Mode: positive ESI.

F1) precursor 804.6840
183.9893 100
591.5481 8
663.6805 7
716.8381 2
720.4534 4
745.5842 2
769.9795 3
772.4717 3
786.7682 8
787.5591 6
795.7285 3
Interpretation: Best ion formula, uncertain: C46H95NO7P+. This scan alone may not settle the call. RT = 83.2 min

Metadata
Source: Homo sapiens
Instrument: LTQ Orbitrap Velos
Preparation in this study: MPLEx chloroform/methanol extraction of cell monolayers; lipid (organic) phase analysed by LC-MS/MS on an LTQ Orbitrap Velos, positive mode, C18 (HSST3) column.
Treatment: pandemic H1N1 influenza virus (Cal04)
Strain: Calu-3
Time: 24 h
Method: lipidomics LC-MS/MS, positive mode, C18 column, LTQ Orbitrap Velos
Material: cultured lung cells, lipid extract
Extract: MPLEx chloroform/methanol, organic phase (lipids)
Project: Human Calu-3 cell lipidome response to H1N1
